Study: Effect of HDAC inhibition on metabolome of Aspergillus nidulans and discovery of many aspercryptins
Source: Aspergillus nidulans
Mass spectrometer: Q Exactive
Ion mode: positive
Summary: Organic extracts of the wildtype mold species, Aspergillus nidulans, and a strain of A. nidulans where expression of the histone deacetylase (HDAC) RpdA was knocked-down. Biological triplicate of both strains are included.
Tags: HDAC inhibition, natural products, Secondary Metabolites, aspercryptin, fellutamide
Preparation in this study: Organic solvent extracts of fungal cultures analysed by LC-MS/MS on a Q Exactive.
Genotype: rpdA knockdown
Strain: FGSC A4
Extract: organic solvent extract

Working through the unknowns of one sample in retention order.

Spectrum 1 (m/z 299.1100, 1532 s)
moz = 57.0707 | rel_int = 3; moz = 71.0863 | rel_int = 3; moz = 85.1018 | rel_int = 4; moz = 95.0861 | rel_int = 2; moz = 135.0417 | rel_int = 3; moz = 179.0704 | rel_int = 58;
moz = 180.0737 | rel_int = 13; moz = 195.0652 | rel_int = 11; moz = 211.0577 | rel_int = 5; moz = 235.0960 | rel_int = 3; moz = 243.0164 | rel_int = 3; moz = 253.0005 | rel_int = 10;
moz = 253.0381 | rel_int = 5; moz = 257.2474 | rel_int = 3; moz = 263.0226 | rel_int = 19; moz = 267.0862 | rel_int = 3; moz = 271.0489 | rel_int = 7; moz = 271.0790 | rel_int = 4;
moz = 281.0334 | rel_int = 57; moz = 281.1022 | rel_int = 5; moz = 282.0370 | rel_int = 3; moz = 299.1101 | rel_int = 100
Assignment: Likely Triethyl citrate, CCOC(=O)CC(O)(CC(=O)OCC)C(=O)OCC or a close isomer (C12H20O7, [M+Na]+).

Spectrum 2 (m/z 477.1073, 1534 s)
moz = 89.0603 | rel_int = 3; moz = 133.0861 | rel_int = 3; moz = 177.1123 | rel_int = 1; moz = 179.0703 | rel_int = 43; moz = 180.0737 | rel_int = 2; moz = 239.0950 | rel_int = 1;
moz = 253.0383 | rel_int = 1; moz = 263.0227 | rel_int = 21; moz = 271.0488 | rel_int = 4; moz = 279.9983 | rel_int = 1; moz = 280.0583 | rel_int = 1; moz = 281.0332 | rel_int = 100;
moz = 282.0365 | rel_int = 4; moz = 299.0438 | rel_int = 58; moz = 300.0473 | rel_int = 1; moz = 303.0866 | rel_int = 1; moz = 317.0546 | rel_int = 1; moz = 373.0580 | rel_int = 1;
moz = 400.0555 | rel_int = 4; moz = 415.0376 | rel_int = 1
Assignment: Tentative formulas, best first: C20H21N4O8S+, score 0.18.

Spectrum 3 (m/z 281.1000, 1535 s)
moz = 57.0708 | rel_int = 16 | ann = C4H9+; moz = 58.0741 | rel_int = 7; moz = 103.0394 | rel_int = 3; moz = 149.0235 | rel_int = 100 | ann = C8H5O3+; moz = 150.0268 | rel_int = 99; moz = 151.0274 | rel_int = 9;
moz = 151.0754 | rel_int = 3; moz = 162.0676 | rel_int = 13 | ann = C10H10O2+•; moz = 168.0374 | rel_int = 3; moz = 175.0755 | rel_int = 5 | ann = C11H11O2+; moz = 177.0911 | rel_int = 5 | ann = C11H13O2+; moz = 179.0704 | rel_int = 17 | ann = C10H11O3+;
moz = 193.0861 | rel_int = 36 | ann = C11H13O3+ (CH5NaO3 lost); moz = 203.0704 | rel_int = 4 | ann = C12H11O3+ (H7NaO3 lost); moz = 207.0652 | rel_int = 7 | ann = C11H11O4+ (CH7NaO2 lost); moz = 211.0965 | rel_int = 6 | ann = C11H15O4+ (CH3NaO2 lost); moz = 221.0809 | rel_int = 19 | ann = C12H13O4+ (H5NaO2 lost); moz = 235.0603 | rel_int = 6;
moz = 235.0864 | rel_int = 5; moz = 236.0917 | rel_int = 6; moz = 263.0916 | rel_int = 69; moz = 281.1020 | rel_int = 24 | ann = C12H18NaO6+ (precursor)
Assignment: Ion formula probably C12H18NaO6+. Another ion of the same compound would help confirm this. Estimated probability 0.87.

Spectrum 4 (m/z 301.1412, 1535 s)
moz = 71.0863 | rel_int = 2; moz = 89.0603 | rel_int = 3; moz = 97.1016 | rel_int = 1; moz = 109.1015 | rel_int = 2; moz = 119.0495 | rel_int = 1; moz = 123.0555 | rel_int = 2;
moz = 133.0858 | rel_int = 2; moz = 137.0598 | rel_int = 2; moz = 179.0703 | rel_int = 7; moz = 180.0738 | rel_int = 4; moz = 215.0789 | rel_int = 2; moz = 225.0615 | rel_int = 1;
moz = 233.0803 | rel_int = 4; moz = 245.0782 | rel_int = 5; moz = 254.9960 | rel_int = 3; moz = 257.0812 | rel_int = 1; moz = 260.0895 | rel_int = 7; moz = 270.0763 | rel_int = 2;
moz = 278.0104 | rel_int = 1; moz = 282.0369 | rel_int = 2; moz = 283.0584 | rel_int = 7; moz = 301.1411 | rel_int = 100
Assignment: Likely formula C16H22O4 ([M+Na]+, ion C16H22NaO4+).

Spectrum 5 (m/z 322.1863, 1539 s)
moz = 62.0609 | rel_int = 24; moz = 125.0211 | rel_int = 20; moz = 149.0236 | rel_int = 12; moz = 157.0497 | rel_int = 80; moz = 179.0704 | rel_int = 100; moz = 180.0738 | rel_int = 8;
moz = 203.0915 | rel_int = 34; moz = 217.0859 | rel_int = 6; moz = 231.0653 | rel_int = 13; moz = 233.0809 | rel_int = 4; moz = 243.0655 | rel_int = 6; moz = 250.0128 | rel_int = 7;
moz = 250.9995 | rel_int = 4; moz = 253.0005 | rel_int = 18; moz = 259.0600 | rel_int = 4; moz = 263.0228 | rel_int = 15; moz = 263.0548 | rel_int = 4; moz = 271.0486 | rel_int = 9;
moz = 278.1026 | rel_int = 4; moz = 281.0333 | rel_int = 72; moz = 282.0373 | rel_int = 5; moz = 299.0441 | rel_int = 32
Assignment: The ion is C14H28NO7+. A better scan would help confirm this. Some main peaks are unassigned, so the spectrum may be mixed.

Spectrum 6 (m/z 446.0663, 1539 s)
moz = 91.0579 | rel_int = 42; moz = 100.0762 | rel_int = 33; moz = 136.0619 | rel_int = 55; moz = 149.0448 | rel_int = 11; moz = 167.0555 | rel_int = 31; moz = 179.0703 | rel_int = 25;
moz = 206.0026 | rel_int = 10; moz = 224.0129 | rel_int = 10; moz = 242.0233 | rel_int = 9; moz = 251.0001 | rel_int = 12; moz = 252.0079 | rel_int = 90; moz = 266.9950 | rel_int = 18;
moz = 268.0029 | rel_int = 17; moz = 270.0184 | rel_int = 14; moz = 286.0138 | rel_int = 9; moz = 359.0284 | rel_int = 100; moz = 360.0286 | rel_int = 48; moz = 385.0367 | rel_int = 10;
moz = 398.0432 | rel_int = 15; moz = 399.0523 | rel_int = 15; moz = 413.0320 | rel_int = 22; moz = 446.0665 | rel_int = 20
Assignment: Fragments with one fitting formula: 149.0448 C5H9O5+, 136.0619 C5H6N5+, 100.0762 C5H10NO+. Possible markers: 136.0619 (protonated adenine).

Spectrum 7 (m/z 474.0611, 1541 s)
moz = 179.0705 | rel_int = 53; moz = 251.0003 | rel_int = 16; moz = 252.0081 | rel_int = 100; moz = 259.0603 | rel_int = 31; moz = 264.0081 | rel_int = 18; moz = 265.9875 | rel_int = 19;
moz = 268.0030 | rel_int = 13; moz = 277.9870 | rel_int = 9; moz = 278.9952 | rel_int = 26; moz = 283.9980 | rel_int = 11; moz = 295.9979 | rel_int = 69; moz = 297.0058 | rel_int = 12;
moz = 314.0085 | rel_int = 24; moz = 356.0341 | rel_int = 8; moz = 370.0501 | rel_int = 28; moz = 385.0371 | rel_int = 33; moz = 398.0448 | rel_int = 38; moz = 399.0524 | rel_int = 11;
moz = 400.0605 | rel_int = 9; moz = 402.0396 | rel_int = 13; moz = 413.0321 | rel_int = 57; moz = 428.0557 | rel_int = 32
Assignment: Neutral losses: CH2O2 to 428.0557. Tentative formulas, best first: C20H16N3O9S+, score 0.09.

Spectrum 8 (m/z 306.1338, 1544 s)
moz = 109.0264 | rel_int = 9; moz = 111.1173 | rel_int = 25 | ann = C8H15+; moz = 112.1206 | rel_int = 16; moz = 121.0651 | rel_int = 15 | ann = C8H9O+; moz = 151.0755 | rel_int = 41 | ann = C9H11O2+; moz = 167.0703 | rel_int = 13 | ann = C9H11O3+;
moz = 179.0704 | rel_int = 40 | ann = C10H11O3+; moz = 203.0704 | rel_int = 64 | ann = C12H11O3+; moz = 204.0739 | rel_int = 12; moz = 227.0705 | rel_int = 15 | ann = C14H11O3+ (C2H9NO2 lost); moz = 231.0652 | rel_int = 10 | ann = C13H11O4+ (C3H9NO lost); moz = 233.0809 | rel_int = 62 | ann = C13H13O4+ (C3H7NO lost);
moz = 243.0654 | rel_int = 37 | ann = C14H11O4+ (C2H9NO lost); moz = 245.0448 | rel_int = 8; moz = 245.0809 | rel_int = 15 | ann = C14H13O4+ (C2H7NO lost); moz = 259.0970 | rel_int = 9 | ann = C15H15O4+ (CH5NO lost); moz = 261.0759 | rel_int = 62 | ann = C14H13O5+ (C2H7N lost); moz = 271.0603 | rel_int = 16;
moz = 283.0666 | rel_int = 12; moz = 287.0915 | rel_int = 100; moz = 288.0952 | rel_int = 27; moz = 289.0707 | rel_int = 25
Assignment: Likely formula C16H16O5 ([M+NH4]+, ion C16H20NO5+). Estimated probability 0.95.

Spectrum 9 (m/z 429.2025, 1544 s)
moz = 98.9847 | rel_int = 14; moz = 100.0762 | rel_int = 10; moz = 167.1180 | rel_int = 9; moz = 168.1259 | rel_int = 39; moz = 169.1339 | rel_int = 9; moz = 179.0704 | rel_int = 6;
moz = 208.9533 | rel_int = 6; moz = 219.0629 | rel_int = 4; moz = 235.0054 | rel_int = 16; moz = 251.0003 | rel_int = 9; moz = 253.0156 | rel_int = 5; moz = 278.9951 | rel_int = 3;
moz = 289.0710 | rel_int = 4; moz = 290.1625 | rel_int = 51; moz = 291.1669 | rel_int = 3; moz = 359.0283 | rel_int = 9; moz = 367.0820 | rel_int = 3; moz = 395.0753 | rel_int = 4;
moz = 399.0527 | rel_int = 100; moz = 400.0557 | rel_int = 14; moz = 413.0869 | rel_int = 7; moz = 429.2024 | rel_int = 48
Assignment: Fragments with one fitting formula: 169.1339 C9H17N2O+, 167.1180 C9H15N2O+, 100.0762 C5H10NO+.

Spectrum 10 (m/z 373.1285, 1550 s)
moz = 73.0476 | rel_int = 5; moz = 91.0579 | rel_int = 22; moz = 129.0548 | rel_int = 5 | ann = C6H9O3+; moz = 147.0653 | rel_int = 6 | ann = C6H11O4+; moz = 177.0072 | rel_int = 10; moz = 179.0704 | rel_int = 100 | ann = C10H11O3+;
moz = 281.0334 | rel_int = 8; moz = 285.0099 | rel_int = 6; moz = 286.0096 | rel_int = 8; moz = 287.0063 | rel_int = 6; moz = 295.0964 | rel_int = 5 | ann = C18H15O4+ (C2H6O3 lost); moz = 299.0441 | rel_int = 5;
moz = 312.0999 | rel_int = 14 | ann = C18H16O5+•; moz = 327.1227 | rel_int = 29 | ann = C19H19O5+ (CH2O2 lost); moz = 340.0945 | rel_int = 4; moz = 343.1178 | rel_int = 6 | ann = C19H19O6+ (CH2O lost); moz = 355.0706 | rel_int = 5; moz = 355.1176 | rel_int = 66 | ann = C20H19O6+ (H2O lost);
moz = 356.0700 | rel_int = 9; moz = 356.1206 | rel_int = 4; moz = 357.0674 | rel_int = 7; moz = 373.1281 | rel_int = 29 | ann = C20H21O7+ (precursor)
Assignment: Likely formula C20H20O7 ([M+H]+, ion C20H21O7+). Estimated probability 0.81.

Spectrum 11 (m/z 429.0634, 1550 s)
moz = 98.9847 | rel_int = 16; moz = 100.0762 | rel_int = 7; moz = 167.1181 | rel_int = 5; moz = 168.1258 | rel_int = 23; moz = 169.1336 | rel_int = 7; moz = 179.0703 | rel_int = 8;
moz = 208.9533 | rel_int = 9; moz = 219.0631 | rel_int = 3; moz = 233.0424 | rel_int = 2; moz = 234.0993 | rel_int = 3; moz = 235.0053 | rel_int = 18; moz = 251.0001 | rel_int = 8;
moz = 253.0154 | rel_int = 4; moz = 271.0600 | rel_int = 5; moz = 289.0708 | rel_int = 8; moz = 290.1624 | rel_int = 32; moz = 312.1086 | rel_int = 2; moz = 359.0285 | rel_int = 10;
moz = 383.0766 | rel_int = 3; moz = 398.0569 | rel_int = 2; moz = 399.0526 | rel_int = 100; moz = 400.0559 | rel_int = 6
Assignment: Fragments with one fitting formula: 167.1181 C9H15N2O+, 100.0762 C5H10NO+.

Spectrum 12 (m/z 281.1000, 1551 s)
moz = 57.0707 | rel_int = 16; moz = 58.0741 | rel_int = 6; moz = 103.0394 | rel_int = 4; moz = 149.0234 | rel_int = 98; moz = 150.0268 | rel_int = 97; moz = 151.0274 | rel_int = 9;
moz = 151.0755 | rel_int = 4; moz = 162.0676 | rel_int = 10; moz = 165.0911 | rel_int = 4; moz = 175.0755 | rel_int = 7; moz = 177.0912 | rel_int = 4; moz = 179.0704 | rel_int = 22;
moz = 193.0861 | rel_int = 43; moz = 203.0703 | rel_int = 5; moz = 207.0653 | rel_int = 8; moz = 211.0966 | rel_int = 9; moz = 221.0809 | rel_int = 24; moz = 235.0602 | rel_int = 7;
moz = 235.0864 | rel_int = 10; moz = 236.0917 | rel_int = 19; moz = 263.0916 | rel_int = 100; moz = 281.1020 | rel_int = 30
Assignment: Ion formula probably C12H18NaO6+. The call may need more than this one scan.

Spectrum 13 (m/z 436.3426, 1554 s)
moz = 57.0708 | rel_int = 5 | ann = C4H9+; moz = 71.0863 | rel_int = 20 | ann = C5H11+; moz = 98.9846 | rel_int = 4; moz = 113.1326 | rel_int = 2; moz = 149.0234 | rel_int = 100 | ann = C8H5O3+; moz = 150.0264 | rel_int = 1;
moz = 151.0393 | rel_int = 1; moz = 157.0833 | rel_int = 3; moz = 167.0340 | rel_int = 26 | ann = C8H7O4+; moz = 179.0703 | rel_int = 31 | ann = C10H11O3+; moz = 180.0735 | rel_int = 2; moz = 239.1619 | rel_int = 1;
moz = 251.0000 | rel_int = 1; moz = 259.0034 | rel_int = 5; moz = 305.0106 | rel_int = 3; moz = 401.0858 | rel_int = 2; moz = 418.1207 | rel_int = 4; moz = 419.0968 | rel_int = 4;
moz = 419.1215 | rel_int = 2
Assignment: Likely formula C26H42O4 ([M+NH4]+, ion C26H46NO4+). Class: Benzene and substituted derivatives. Estimated probability 0.90.
Possible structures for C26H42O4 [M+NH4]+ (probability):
Dinonyl phthalate, CCCCCCCCCOC(=O)c1ccccc1C(=O)OCCCCCCCCC, p=0.11
Octyl decyl phthalate, CCCCCCCCCCOC(=O)c1ccccc1C(=O)OCCCCCCCC, p=0.05
1-O-heptyl 2-O-undecyl benzene-1,2-dicarboxylate, CCCCCCCCCCCOC(=O)c1ccccc1C(=O)OCCCCCCC, p=0.04
bis(2-ethylheptyl) benzene-1,2-dicarboxylate, CCCCCC(CC)COC(=O)c1ccccc1C(=O)OCC(CC)CCCCC, p=0.03
something else, p=0.77

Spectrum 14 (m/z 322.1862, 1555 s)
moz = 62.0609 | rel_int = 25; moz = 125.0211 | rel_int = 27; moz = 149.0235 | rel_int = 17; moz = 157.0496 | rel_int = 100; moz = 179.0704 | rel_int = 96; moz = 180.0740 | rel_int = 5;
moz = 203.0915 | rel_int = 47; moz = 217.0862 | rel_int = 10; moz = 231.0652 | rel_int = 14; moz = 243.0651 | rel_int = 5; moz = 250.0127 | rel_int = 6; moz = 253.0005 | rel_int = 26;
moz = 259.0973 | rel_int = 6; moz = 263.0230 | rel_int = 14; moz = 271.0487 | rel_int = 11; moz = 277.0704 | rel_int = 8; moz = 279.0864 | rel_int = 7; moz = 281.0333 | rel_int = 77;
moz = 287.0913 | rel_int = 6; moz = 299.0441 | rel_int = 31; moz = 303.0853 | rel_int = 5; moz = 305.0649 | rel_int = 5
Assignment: Ion formula probably C14H28NO7+. Some main peaks are unassigned, so the spectrum may be mixed.

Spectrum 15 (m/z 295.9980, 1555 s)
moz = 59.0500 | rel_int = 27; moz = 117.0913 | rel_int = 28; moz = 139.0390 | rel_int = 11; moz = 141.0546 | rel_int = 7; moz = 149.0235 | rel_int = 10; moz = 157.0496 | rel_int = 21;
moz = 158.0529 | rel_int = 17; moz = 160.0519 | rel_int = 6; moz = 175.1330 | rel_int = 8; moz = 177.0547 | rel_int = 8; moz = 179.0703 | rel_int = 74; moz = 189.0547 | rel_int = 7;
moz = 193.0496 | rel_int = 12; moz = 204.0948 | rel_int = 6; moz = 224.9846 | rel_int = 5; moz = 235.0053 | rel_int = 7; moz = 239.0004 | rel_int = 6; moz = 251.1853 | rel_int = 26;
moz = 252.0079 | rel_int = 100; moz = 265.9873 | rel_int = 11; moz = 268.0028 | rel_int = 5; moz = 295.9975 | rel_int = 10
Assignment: Probably not a sample metabolite as such: calcium adduct ion, CaC8H13O7Cl+. Estimated probability 0.54.

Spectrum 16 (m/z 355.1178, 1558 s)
moz = 73.0475 | rel_int = 2; moz = 91.0579 | rel_int = 9; moz = 103.0758 | rel_int = 7 | ann = C5H11O2+; moz = 149.0598 | rel_int = 19 | ann = C9H9O2+; moz = 178.0628 | rel_int = 2 | ann = C10H10O3+•; moz = 179.0703 | rel_int = 12 | ann = C10H11O3+;
moz = 193.0496 | rel_int = 7 | ann = C10H9O4+; moz = 249.1850 | rel_int = 8; moz = 260.0914 | rel_int = 4; moz = 267.1012 | rel_int = 3; moz = 285.0098 | rel_int = 6; moz = 295.0966 | rel_int = 6 | ann = C18H15O4+ (C2H4O2 lost);
moz = 299.1275 | rel_int = 3; moz = 303.0200 | rel_int = 3; moz = 312.0992 | rel_int = 7 | ann = C18H16O5+•; moz = 323.0914 | rel_int = 6 | ann = C19H15O5+ (CH4O lost); moz = 325.1075 | rel_int = 3 | ann = C19H17O5+ (CH2O lost); moz = 327.1226 | rel_int = 16;
moz = 336.1078 | rel_int = 5; moz = 337.1087 | rel_int = 5 | ann = C20H17O5+ (H2O lost); moz = 340.0941 | rel_int = 8 | ann = C19H16O6+•; moz = 355.1175 | rel_int = 100 | ann = C20H19O6+ (precursor)
Assignment: Likely formula C20H18O6 ([M+H]+, ion C20H19O6+). Estimated probability 0.85.

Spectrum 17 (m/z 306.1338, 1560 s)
moz = 109.0264 | rel_int = 5; moz = 111.1172 | rel_int = 9 | ann = C8H15+; moz = 112.1205 | rel_int = 9; moz = 121.0651 | rel_int = 9 | ann = C8H9O+; moz = 151.0754 | rel_int = 46 | ann = C9H11O2+; moz = 152.0788 | rel_int = 7;
moz = 166.0626 | rel_int = 5; moz = 167.0704 | rel_int = 8 | ann = C9H11O3+; moz = 179.0704 | rel_int = 25 | ann = C10H11O3+; moz = 203.0703 | rel_int = 72 | ann = C12H11O3+; moz = 204.0737 | rel_int = 13; moz = 233.0809 | rel_int = 15 | ann = C13H13O4+ (C3H7NO lost);
moz = 240.9793 | rel_int = 8; moz = 243.0652 | rel_int = 6 | ann = C14H11O4+ (C2H9NO lost); moz = 245.0810 | rel_int = 4 | ann = C14H13O4+ (C2H7NO lost); moz = 258.9898 | rel_int = 5; moz = 259.0963 | rel_int = 4; moz = 261.0758 | rel_int = 14 | ann = C14H13O5+ (C2H7N lost);
moz = 283.0661 | rel_int = 5; moz = 287.0914 | rel_int = 100; moz = 288.0948 | rel_int = 33; moz = 289.0708 | rel_int = 5
Assignment: Likely formula C16H16O5 ([M+NH4]+, ion C16H20NO5+). Estimated probability 0.94.

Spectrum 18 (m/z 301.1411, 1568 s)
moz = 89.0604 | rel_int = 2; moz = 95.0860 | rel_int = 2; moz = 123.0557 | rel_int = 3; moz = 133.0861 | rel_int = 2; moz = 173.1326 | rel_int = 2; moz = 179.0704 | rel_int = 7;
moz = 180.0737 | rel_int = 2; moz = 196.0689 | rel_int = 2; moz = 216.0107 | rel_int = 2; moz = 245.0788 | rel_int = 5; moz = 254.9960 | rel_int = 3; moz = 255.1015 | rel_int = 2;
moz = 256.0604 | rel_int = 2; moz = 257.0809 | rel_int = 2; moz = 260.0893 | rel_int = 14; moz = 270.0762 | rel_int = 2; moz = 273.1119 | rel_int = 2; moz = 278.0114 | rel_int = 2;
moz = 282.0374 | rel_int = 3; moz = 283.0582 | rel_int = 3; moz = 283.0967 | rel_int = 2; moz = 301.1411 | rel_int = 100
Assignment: Likely formula C16H22O4 ([M+Na]+, ion C16H22NaO4+).

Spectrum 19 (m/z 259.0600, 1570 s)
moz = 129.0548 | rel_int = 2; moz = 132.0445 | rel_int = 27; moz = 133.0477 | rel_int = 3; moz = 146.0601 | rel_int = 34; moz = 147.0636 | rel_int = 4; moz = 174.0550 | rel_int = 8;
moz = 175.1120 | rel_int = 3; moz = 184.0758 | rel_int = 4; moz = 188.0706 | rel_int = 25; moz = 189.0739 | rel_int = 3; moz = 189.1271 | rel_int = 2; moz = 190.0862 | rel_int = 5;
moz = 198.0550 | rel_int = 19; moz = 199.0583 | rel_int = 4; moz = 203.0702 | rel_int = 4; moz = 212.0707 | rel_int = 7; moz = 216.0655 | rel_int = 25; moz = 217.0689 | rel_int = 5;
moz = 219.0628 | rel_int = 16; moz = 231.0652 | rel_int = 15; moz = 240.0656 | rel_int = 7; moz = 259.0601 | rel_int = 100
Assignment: Ion formula probably C14H11O5+. May be an in-source fragment. Some main peaks are unassigned, so the spectrum may be mixed.

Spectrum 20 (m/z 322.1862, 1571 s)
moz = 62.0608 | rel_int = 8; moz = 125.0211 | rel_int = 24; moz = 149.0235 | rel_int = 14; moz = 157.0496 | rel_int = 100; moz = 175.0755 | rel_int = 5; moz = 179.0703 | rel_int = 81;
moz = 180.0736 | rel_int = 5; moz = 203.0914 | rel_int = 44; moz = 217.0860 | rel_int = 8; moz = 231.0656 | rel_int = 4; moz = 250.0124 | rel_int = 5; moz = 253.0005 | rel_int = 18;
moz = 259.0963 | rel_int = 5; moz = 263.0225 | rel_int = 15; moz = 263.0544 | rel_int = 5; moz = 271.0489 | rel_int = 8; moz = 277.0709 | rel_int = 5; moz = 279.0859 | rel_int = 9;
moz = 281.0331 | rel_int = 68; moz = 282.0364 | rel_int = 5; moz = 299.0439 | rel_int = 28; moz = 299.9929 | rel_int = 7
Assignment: Ion formula probably C14H28NO7+. Some main peaks are unassigned, so the spectrum may be mixed.

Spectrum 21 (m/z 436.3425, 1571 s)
moz = 57.0708 | rel_int = 5 | ann = C4H9+; moz = 71.0863 | rel_int = 20 | ann = C5H11+; moz = 98.9847 | rel_int = 5; moz = 113.1328 | rel_int = 3; moz = 149.0234 | rel_int = 100 | ann = C8H5O3+; moz = 150.0268 | rel_int = 3;
moz = 151.0389 | rel_int = 1; moz = 157.0835 | rel_int = 3; moz = 165.0549 | rel_int = 1; moz = 167.0340 | rel_int = 29 | ann = C8H7O4+; moz = 179.0704 | rel_int = 37 | ann = C10H11O3+; moz = 180.0739 | rel_int = 5;
moz = 210.9503 | rel_int = 1; moz = 212.9471 | rel_int = 1; moz = 245.0449 | rel_int = 1; moz = 259.0027 | rel_int = 3; moz = 277.0705 | rel_int = 1; moz = 355.0816 | rel_int = 1;
moz = 355.1171 | rel_int = 1; moz = 401.0870 | rel_int = 3; moz = 418.1217 | rel_int = 3; moz = 419.0963 | rel_int = 9
Assignment: Likely formula C26H42O4 ([M+NH4]+, ion C26H46NO4+). Class: Benzene and substituted derivatives. Estimated probability 0.89.
Possible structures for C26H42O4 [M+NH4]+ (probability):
Dinonyl phthalate, CCCCCCCCCOC(=O)c1ccccc1C(=O)OCCCCCCCCC, p=0.11
Octyl decyl phthalate, CCCCCCCCCCOC(=O)c1ccccc1C(=O)OCCCCCCCC, p=0.05
1-O-heptyl 2-O-undecyl benzene-1,2-dicarboxylate, CCCCCCCCCCCOC(=O)c1ccccc1C(=O)OCCCCCCC, p=0.04
bis(2-ethylheptyl) benzene-1,2-dicarboxylate, CCCCCC(CC)COC(=O)c1ccccc1C(=O)OCC(CC)CCCCC, p=0.03
something else, p=0.77

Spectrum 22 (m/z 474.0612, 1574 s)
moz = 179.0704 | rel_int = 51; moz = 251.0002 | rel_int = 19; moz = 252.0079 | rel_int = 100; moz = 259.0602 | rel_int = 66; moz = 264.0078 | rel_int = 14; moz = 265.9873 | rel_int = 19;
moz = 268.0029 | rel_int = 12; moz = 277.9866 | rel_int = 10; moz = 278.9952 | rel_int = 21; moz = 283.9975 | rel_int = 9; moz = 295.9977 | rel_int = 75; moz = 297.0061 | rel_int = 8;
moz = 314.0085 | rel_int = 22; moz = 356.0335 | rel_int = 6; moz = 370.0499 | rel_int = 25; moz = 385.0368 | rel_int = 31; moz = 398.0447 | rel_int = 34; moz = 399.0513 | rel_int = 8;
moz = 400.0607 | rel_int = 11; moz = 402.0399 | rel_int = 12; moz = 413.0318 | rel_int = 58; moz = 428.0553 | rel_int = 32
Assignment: Tentative formulas, best first: C20H16N3O9S+, score 0.09.
